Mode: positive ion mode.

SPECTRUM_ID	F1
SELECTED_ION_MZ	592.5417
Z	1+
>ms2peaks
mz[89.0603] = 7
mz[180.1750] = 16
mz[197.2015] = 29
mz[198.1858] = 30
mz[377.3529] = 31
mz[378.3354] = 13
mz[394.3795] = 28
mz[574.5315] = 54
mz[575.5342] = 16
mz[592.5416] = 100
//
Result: Tentatively 1,14,27-triazacyclononatriacontane-2,15,28-trione, O=C1CCCCCCCCCCCNC(=O)CCCCCCCCCCCNC(=O)CCCCCCCCCCCN1 (C36H69N3O3, [M+H]+). Estimated probability 0.52. RT = 4.6 min.
Candidates for C36H69N3O3 [M+H]+, with the chance of each: 52% 1,14,27-triazacyclononatriacontane-2,15,28-trione, O=C1CCCCCCCCCCCNC(=O)CCCCCCCCCCCNC(=O)CCCCCCCCCCCN1; 48% not listed
Fragment ions: m/z 180.1750 C12H22N+; m/z 197.2015 C12H25N2+; m/z 198.1858 C12H24NO+; m/z 377.3529 C24H45N2O+; m/z 394.3795 C24H48N3O+; m/z 574.5315 C36H68N3O2+ loss of H2O; m/z 592.5416 C36H70N3O3+ precursor

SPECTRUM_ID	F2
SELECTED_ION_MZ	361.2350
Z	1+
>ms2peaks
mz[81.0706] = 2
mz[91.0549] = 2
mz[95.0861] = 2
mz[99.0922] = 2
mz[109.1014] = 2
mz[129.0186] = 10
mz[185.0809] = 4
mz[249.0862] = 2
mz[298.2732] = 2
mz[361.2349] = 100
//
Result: Small ions: 109.1014 C8H13+, 99.0922 C5H11N2+, 95.0861 C7H11+, 91.0549 C7H7+, 81.0706 C6H9+. RT = 4.6 min

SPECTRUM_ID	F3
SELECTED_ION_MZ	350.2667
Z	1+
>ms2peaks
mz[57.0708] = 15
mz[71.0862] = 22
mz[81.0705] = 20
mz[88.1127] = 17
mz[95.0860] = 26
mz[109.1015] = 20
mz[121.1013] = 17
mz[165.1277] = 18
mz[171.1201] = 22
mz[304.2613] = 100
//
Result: Tentative composition C19H37NNaO3+. Another ion of the same compound would help confirm this. Estimated probability 0.78. RT = 5.0 min.
Fragment ions: m/z 57.0708 C4H9+; m/z 71.0862 C5H11+; m/z 81.0705 C6H9+; m/z 88.1127 C5H14N+; m/z 95.0860 C7H11+; m/z 109.1015 C8H13+; m/z 121.1013 C9H13+; m/z 165.1277 C11H17O+; m/z 304.2613 C18H35NNaO+ loss of CH2O2

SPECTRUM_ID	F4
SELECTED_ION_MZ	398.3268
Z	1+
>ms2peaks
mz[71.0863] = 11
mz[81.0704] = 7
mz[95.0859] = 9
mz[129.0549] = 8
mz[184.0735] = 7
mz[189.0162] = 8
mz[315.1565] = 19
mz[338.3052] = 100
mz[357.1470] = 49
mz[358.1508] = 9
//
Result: Tentative composition C23H44NO4+. Estimated probability 0.84. RT = 5.0 min.
Fragment ions: m/z 71.0863 C5H11+; m/z 81.0704 C6H9+; m/z 95.0859 C7H11+; m/z 129.0549 C6H9O3+; m/z 338.3052 C21H40NO2+ loss of C2H4O2

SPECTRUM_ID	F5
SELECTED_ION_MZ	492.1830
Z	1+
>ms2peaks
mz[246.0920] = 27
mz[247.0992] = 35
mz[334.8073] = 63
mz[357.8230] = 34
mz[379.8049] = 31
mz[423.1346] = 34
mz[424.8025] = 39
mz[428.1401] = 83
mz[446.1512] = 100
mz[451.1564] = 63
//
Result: Unassigned. RT = 4.9 min

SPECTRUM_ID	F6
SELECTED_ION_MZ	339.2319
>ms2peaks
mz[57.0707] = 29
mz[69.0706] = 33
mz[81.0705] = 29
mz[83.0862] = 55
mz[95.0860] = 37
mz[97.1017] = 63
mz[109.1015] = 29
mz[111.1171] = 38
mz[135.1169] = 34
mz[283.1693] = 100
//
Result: Neutral losses: C4H8 to 283.1693. Small ions: 135.1169 C10H15+, 111.1171 C8H15+, 109.1015 C8H13+, 97.1017 C7H13+, 95.0860 C7H11+, 83.0862 C6H11+, 81.0705 C6H9+, 69.0706 C5H9+, 57.0707 C4H9+. RT = 5.0 min

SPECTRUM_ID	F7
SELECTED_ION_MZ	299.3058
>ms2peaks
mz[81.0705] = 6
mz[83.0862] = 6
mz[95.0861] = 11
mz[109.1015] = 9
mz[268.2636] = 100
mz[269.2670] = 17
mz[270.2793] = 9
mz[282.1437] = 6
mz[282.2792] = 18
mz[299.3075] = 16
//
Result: [M+H]+ of C18H38N2O; a weak lead is N-[3-(methylamino)propyl]tetradecanamide, CCCCCCCCCCCCCC(=O)NCCCNC or something close to it. Estimated probability 0.52. RT = 4.8 min.
Candidates for C18H38N2O [M+H]+, with the chance of each: 36% N-[3-(methylamino)propyl]tetradecanamide, CCCCCCCCCCCCCC(=O)NCCCNC; 64% not listed
Fragment ions: m/z 81.0705 C6H9+; m/z 83.0862 C6H11+; m/z 95.0861 C7H11+; m/z 109.1015 C8H13+; m/z 268.2636 C17H34NO+ loss of CH5N; m/z 270.2793 C17H36NO+ loss of CH3N; m/z 282.2792 C18H36NO+ loss of NH3; m/z 299.3075 C18H39N2O+ precursor

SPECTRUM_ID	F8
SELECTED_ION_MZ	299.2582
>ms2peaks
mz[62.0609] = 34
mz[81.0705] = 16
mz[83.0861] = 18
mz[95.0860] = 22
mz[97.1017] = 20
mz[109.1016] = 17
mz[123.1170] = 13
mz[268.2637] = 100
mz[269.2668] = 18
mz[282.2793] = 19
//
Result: Composition C18H35O3+; not identified further. RT = 4.8 min

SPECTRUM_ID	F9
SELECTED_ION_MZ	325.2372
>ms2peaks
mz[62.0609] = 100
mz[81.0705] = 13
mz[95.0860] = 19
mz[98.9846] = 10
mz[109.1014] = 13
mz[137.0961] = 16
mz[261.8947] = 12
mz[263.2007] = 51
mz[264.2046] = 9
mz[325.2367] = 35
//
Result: Tentative composition C19H33O4+. This spectrum alone may not be enough to confirm it. RT = 5.0 min

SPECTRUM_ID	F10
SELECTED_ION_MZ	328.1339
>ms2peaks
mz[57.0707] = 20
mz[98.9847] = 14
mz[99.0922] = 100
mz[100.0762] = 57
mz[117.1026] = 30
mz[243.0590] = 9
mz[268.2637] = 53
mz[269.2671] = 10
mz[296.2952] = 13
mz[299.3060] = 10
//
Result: Small ions: 117.1026 C5H13N2O+, 100.0762 C5H10NO+, 99.0922 C5H11N2+, 57.0707 C4H9+. RT = 4.7 min

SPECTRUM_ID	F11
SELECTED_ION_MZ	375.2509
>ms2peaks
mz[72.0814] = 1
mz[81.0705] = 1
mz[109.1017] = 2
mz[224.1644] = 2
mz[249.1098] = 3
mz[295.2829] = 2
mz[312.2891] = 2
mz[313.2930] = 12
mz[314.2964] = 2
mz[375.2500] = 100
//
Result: Small ions: 109.1017 C8H13+, 81.0705 C6H9+, 72.0814 C4H10N+. RT = 5.0 min

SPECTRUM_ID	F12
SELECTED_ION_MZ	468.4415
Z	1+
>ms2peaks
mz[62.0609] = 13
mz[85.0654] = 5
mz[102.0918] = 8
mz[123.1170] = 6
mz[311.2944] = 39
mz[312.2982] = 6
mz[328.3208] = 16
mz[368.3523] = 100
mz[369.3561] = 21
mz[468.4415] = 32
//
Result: Likely CCCCCCCCCCCCCCCCCC(=O)OCCN1C(C)(C)CC(O)CC1(C)C or a close isomer (C29H57NO3, [M+H]+). Estimated probability 0.70. RT = 4.8 min.
Candidates for C29H57NO3 [M+H]+, with the chance of each: 70% CCCCCCCCCCCCCCCCCC(=O)OCCN1C(C)(C)CC(O)CC1(C)C; 30% not listed
Fragment ions: m/z 62.0609 C2H8NO+; m/z 85.0654 C5H9O+; m/z 102.0918 C5H12NO+; m/z 123.1170 C9H15+; m/z 311.2944 C20H39O2+; m/z 328.3208 C20H42NO2+; m/z 368.3523 C23H46NO2+; m/z 468.4415 C29H58NO3+ precursor

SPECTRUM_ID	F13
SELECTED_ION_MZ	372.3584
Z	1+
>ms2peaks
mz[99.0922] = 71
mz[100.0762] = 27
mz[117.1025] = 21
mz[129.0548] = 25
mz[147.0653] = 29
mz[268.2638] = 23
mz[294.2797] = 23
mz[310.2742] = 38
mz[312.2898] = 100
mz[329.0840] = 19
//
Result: Small ions: 117.1025 C5H13N2O+, 100.0762 C5H10NO+, 99.0922 C5H11N2+. Candidate ion formulas, none certain: C21H46N3O2+ (score 0.11, explains 66%). RT = 4.8 min

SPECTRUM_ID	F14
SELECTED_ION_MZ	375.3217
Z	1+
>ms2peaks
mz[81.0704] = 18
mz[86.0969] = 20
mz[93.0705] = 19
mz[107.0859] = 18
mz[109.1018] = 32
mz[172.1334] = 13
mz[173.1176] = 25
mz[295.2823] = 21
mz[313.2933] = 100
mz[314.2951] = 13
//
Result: Small ions: 109.1018 C8H13+, 107.0859 C8H11+, 93.0705 C7H9+, 86.0969 C5H12N+, 81.0704 C6H9+. RT = 4.9 min

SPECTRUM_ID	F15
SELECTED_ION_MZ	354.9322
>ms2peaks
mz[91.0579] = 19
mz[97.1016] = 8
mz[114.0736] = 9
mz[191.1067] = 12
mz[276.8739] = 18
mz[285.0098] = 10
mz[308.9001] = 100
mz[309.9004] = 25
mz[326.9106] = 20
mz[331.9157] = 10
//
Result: Reads as inorganic or metal-containing ion. Estimated probability 0.80. RT = 5.1 min

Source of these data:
Species: Mus musculus
MS platform: Q Exactive Plus
Sample metadata: treatment: acetamiprid; material: cells; strain: Neuro-2a
Study: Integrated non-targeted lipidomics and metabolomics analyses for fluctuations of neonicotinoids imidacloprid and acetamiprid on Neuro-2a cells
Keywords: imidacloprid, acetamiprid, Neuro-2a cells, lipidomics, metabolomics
